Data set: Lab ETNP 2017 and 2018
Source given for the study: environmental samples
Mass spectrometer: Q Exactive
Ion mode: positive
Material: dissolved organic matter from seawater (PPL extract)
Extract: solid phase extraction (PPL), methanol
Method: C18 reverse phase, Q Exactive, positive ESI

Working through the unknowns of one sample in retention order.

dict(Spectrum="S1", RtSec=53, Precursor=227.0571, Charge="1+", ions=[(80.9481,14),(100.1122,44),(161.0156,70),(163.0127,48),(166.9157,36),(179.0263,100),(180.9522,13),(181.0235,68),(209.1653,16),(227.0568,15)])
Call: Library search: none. No confident formula.

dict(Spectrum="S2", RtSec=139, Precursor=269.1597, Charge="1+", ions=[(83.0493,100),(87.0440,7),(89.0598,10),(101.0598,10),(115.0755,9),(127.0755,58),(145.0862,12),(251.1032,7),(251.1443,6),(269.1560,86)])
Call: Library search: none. Tentative formulas, best first: C11H25O7+ (75% of fragment height). The first would be C11H24O7 as [M+H]+. If C11H25O7+: assigned ions: 145.0862 C7H13O3+, 127.0755 C7H11O2+, 115.0755 C6H11O2+, 101.0598 C5H9O2+, 89.0598 C4H9O2+, 87.0440 C4H7O2+, 83.0493 C5H7O+.

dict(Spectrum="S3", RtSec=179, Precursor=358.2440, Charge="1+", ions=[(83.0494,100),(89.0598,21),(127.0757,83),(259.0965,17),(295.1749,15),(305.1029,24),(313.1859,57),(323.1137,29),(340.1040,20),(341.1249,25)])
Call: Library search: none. No confident formula. Precursor loses C2H7N to 313.1859. Small ions: 127.0757 C7H11O2+, 89.0598 C4H9O2+, 83.0494 C5H7O+.

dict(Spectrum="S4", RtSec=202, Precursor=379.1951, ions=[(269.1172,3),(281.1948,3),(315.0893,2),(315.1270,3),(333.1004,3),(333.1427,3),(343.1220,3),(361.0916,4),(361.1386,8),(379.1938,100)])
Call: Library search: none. No confident formula.

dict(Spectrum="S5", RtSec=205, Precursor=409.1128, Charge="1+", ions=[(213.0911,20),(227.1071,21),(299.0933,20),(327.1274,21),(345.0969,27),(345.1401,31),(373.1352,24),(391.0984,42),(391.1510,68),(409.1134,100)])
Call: Ion formula probably C19H21O10+. This scan alone may not settle the call.

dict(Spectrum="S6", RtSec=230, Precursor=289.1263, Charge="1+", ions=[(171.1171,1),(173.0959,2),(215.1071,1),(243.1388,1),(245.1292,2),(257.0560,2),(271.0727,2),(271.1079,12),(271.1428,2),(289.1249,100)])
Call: Ion formula probably C11H22NaO7+. This ion alone may not settle the call.

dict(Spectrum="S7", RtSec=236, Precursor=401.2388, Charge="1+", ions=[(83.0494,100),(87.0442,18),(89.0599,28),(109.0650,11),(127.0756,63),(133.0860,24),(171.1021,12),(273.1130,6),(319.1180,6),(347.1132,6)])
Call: Ion formula probably C17H37O10+. This ion alone may not settle the call.
Peaks:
  171.1021 C9H15O3+
  133.0860 C6H13O3+
  127.0756 C7H11O2+
  109.0650 C7H9O+
  89.0599 C4H9O2+
  87.0442 C4H7O2+
  83.0494 C5H7O+

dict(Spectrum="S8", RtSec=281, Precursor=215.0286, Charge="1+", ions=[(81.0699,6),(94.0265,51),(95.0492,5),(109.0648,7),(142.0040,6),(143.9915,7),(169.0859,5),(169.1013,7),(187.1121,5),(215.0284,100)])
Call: [M+Na]+ of C6H12N2OS2; best candidate, uncertain: (3-amino-3-oxopropyl) N,N-dimethylcarbamodithioate, CN(C)C(=S)SCCC(N)=O. This ion alone may not settle the call.
Peaks:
  215.0284 C6H12N2NaOS2+ precursor
  143.9915 C3H7NNaS2+
  95.0492 C6H7O+
  94.0265 C3H5NNaO+
  81.0699 C6H9+

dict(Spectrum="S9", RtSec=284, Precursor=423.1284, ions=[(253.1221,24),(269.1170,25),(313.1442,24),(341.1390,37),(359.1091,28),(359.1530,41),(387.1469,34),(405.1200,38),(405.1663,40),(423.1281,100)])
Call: Ion formula probably C20H23O10+. This scan alone may not settle the call.
Peaks:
  423.1281 C20H23O10+ precursor
  269.1170 C17H17O3+
  253.1221 C17H17O2+

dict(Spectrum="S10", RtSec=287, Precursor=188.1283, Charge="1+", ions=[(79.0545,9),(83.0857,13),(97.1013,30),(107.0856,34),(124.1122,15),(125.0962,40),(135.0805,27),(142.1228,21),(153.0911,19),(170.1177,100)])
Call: [M+H]+ of C9H17NO3; best candidate, uncertain: 9-amino-9-oxononanoic acid, NC(=O)CCCCCCCC(=O)O. Likely class: Fatty Acyls.
Chance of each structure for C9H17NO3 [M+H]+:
  9-amino-9-oxononanoic acid, NC(=O)CCCCCCCC(=O)O 53%
  8-amino-7-oxononanoic acid, CC(N)C(=O)CCCCCC(=O)O 7%
  8-amino-2-methyl-8-oxooctanoic acid, CC(CCCCCC(N)=O)C(=O)O 5%
  none of these 35%
Peaks:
  170.1177 C9H16NO2+
  153.0911 C9H13O2+
  142.1228 C8H16NO+
  135.0805 C9H11O+
  125.0962 C8H13O+
  124.1122 C8H14N+
  107.0856 C8H11+
  97.1013 C7H13+
  83.0857 C6H11+
  79.0545 C6H7+

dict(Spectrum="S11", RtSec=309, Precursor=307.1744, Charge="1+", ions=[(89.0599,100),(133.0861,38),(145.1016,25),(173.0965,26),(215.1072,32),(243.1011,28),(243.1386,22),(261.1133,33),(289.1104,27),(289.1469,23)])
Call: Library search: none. No confident formula. Small ions: 145.1016 C11H13+, 133.0861 C6H13O3+, 89.0599 C4H9O2+.

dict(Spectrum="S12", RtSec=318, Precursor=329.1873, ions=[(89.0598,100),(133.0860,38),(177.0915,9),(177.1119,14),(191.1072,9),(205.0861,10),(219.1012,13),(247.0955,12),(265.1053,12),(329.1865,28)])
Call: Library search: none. No confident formula. Small ions: 133.0860 C6H13O3+, 89.0598 C4H9O2+.

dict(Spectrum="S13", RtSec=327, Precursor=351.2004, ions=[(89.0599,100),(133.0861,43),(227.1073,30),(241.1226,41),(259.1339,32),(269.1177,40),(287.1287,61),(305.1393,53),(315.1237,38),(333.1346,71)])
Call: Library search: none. No confident formula. Small ions: 133.0861 C6H13O3+, 89.0599 C4H9O2+.

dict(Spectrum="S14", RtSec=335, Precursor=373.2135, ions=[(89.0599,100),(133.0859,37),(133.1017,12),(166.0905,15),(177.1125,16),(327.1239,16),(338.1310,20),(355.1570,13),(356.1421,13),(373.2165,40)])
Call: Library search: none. No confident formula. Small ions: 133.1017 C10H13+, 133.0859 C6H13O3+, 89.0599 C4H9O2+.

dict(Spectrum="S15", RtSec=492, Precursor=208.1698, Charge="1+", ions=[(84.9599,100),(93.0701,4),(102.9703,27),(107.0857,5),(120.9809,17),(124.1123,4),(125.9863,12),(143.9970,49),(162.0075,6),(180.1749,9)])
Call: The ion is C13H22NO+. This ion alone may not settle the call. Much of the strong signal is not assigned to this ion.

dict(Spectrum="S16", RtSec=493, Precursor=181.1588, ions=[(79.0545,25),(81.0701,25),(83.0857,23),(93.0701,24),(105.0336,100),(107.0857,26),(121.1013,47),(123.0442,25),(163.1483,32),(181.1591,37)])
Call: The ion is C12H21O+.
Peaks:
  181.1591 C12H21O+ precursor
  163.1483 C12H19+
  121.1013 C9H13+
  107.0857 C8H11+
  93.0701 C7H9+
  83.0857 C6H11+
  81.0701 C6H9+
  79.0545 C6H7+

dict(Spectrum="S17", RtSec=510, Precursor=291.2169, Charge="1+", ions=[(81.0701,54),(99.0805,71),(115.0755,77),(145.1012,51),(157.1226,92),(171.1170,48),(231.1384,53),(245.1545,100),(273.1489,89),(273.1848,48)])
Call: Ion formula probably C15H31O5+. This spectrum alone may not be enough to confirm it.
Chance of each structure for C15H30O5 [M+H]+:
  C=CCOCC(C)OCC(C)OCC(C)OCC(C)O 13%
  2-[2-[2-(2-prop-2-enoxypropoxy)propoxy]propoxy]propan-1-ol, C=CCOC(C)COC(C)COC(C)COC(C)CO 4%
  none of these 83%
Peaks:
  157.1226 C9H17O2+
  145.1012 C11H13+
  115.0755 C6H11O2+
  99.0805 C6H11O+
  81.0701 C6H9+

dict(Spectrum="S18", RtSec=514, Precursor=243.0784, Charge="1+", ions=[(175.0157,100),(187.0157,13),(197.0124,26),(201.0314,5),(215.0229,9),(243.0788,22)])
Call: Likely formula C11H15O4P ([M+H]+, ion C11H16O4P+). Likely class: Organic phosphoric acids and derivatives.
Chance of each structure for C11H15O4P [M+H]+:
  CC1(C)COP(=O)(Oc2ccccc2)OC1 32%
  none of these 68%
Peaks:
  243.0788 C11H16O4P+ precursor
  201.0314 C8H10O4P+
  187.0157 C7H8O4P+
  175.0157 C6H8O4P+

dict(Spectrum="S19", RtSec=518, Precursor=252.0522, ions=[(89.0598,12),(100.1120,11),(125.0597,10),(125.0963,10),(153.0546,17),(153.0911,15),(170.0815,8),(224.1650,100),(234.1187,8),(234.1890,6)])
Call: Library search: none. No confident formula. Small ions: 170.0815 C8H12NO3+, 153.0546 C8H9O3+, 125.0597 C7H9O2+, 100.1120 C6H14N+, 89.0598 C4H9O2+.

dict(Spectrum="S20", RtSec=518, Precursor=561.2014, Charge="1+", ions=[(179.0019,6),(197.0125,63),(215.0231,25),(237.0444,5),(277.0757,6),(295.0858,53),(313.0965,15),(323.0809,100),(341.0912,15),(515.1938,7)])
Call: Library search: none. Tentative formulas, best first: C26H33N4O8S+ (84% of fragment height).

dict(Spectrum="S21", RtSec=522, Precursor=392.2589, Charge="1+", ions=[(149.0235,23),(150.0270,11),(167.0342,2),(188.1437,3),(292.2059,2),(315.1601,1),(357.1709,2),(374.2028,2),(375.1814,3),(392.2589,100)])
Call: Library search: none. No confident formula.

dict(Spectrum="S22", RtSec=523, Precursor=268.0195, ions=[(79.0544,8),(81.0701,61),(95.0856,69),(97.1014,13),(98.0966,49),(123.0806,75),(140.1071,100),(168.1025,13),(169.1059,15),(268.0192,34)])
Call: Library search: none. No confident formula.

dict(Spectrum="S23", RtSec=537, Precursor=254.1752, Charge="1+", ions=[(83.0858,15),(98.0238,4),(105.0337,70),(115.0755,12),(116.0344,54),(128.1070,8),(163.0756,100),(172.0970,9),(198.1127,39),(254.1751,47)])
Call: Likely formula C14H23NO3 ([M+H]+, ion C14H24NO3+).
Chance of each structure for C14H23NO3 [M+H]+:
  butyl (Z)-4-(cyclohexylamino)-4-oxobut-2-enoate, CCCCOC(=O)C=CC(=O)NC1CCCCC1 32%
  2-methylpropyl 4-(cyclohexylamino)-4-oxobut-2-enoate, CC(C)COC(=O)C=CC(=O)NC1CCCCC1 23%
  none of these 45%
Peaks:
  254.1751 C14H24NO3+ precursor
  198.1127 C10H16NO3+
  172.0970 C8H14NO3+
  128.1070 C7H14NO+
  116.0344 C4H6NO3+
  115.0755 C6H11O2+
  105.0337 C7H5O+
  98.0238 C4H4NO2+
  83.0858 C6H11+

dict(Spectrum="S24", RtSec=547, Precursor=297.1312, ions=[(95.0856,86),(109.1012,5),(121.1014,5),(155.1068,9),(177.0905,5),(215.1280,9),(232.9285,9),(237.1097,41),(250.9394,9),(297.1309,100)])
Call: Likely formula C13H22O6 ([M+Na]+, ion C13H22NaO6+).
Chance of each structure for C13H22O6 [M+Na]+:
  (3,5-diacetyloxy-2,4-dimethylpentyl) acetate, CC(=O)OCC(C)C(OC(C)=O)C(C)COC(C)=O 5%
  2,2-bis(acetyloxymethyl)pentyl acetate, CCCC(COC(C)=O)(COC(C)=O)COC(C)=O 5%
  4,7-diacetyloxyheptyl acetate, CC(=O)OCCCC(CCCOC(C)=O)OC(C)=O 4%
  none of these 86%
Peaks:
  297.1309 C13H22NaO6+ precursor
  237.1097 C11H18NaO4+
  215.1280 C11H19O4+
  177.0905 C11H13O2+
  155.1068 C9H15O2+
  121.1014 C9H13+
  109.1012 C8H13+
  95.0856 C7H11+

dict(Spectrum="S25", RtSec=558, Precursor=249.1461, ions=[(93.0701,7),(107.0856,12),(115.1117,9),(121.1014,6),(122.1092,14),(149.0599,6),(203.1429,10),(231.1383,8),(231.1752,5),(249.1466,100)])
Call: Likely formula C13H22O3 ([M+Na]+, ion C13H22NaO3+). This ion alone may not settle the call.
Peaks:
  249.1466 C13H22NaO3+ precursor
  121.1014 C9H13+
  115.1117 C7H15O+
  107.0856 C8H11+
  93.0701 C7H9+

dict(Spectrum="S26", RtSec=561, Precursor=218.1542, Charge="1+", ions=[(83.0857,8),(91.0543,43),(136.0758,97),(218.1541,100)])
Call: [M+H]+ of C14H19NO, probably N-Cyclohexyl-2-phenylacetamide, O=C(Cc1ccccc1)NC1CCCCC1. Likely class: Benzene and substituted derivatives.
Chance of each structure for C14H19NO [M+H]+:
  N-Cyclohexyl-2-phenylacetamide, O=C(Cc1ccccc1)NC1CCCCC1 74%
  none of these 26%
Peaks:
  218.1541 C14H20NO+ precursor
  136.0758 C8H10NO+
  91.0543 C7H7+ benzyl/tropylium
  83.0857 C6H11+

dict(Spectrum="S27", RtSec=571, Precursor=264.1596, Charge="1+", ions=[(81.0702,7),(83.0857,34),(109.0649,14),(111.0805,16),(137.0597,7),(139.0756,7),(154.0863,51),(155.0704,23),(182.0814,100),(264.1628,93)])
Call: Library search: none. Tentative formulas, best first: C15H22NO3+ (92% of fragment height). If C15H22NO3+: fragments: 182.0814 C9H12NO3+, 155.0704 C8H11O3+, 154.0863 C8H12NO2+, 139.0756 C8H11O2+, 137.0597 C8H9O2+, 111.0805 C7H11O+, 109.0649 C7H9O+, 83.0857 C6H11+, 81.0702 C6H9+.

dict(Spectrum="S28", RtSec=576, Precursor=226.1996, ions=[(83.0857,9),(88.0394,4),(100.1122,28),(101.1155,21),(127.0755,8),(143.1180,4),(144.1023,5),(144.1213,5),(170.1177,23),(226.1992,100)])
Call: The ion is C13H25N2O+. What was isolated is the M+1 isotope of that ion.

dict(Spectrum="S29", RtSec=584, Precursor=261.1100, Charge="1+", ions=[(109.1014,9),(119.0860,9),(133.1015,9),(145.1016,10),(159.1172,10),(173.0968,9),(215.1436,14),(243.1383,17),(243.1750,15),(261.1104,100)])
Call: Likely formula C13H18O4 ([M+Na]+, ion C13H18NaO4+).
Peaks:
  261.1104 C13H18NaO4+ precursor
  173.0968 C12H13O+
  159.1172 C12H15+
  145.1016 C11H13+
  133.1015 C10H13+
  119.0860 C9H11+
  109.1014 C8H13+

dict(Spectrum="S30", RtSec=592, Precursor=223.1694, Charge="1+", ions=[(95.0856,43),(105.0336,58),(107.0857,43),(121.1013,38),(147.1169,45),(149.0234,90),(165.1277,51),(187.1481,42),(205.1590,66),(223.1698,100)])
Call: The ion is C14H23O2+.
Peaks:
  223.1698 C14H23O2+ precursor
  205.1590 C14H21O+
  187.1481 C14H19+
  165.1277 C11H17O+
  147.1169 C11H15+
  121.1013 C9H13+
  107.0857 C8H11+
  105.0336 C7H5O+
  95.0856 C7H11+

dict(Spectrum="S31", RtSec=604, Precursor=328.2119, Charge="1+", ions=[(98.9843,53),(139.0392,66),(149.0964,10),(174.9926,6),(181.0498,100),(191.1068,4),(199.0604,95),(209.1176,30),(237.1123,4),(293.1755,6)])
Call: Likely formula C17H26O5 ([M+NH4]+, ion C17H30NO5+).
Peaks:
  293.1755 C17H25O4+
  209.1176 C12H17O3+
  199.0604 C9H11O5+
  149.0964 C10H13O+
  139.0392 C7H7O3+

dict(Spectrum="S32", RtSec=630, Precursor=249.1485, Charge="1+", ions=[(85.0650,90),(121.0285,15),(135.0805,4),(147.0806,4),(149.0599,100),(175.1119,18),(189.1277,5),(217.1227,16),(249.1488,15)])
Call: [M+H]+ of C15H20O3, probably 1-(4-ethoxyphenyl)-2-(1-methoxycyclobutyl)ethanone, CCOc1ccc(C(=O)CC2(OC)CCC2)cc1.
Chance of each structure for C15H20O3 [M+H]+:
  1-(4-ethoxyphenyl)-2-(1-methoxycyclobutyl)ethanone, CCOc1ccc(C(=O)CC2(OC)CCC2)cc1 73%
  none of these 27%
Peaks:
  249.1488 C15H21O3+ precursor
  217.1227 C14H17O2+
  189.1277 C13H17O+
  175.1119 C12H15O+
  149.0599 C9H9O2+ from *C(=O)c1ccc(OCC)cc1
  147.0806 C10H11O+
  135.0805 C9H11O+
  121.0285 C7H5O2+
  85.0650 C5H9O+ from *C1(OC)CCC1

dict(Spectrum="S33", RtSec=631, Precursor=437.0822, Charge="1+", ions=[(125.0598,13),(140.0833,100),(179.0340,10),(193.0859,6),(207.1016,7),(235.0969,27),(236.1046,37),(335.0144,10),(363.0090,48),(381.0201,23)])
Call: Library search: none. Tentative formulas, best first: C21H22ClO6S+ (100% of fragment height). Precursor loses C4H8 to 381.0201. Small ions: 125.0598 C7H9O2+.

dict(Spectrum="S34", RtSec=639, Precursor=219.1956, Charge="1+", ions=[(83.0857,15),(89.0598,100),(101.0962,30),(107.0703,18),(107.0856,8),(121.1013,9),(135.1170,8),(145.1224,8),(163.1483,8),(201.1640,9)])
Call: [M+H]+ of C12H26O3; a weak lead is 1-[2-(2-butoxyethoxy)ethoxy]butane, CCCCOCCOCCOCCCC or something close to it. Likely class: Organooxygen compounds.
Peaks:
  145.1224 C8H17O2+
  135.1170 C10H15+
  121.1013 C9H13+
  107.0856 C8H11+
  107.0703 C4H11O3+
  101.0962 C6H13O+
  83.0857 C6H11+
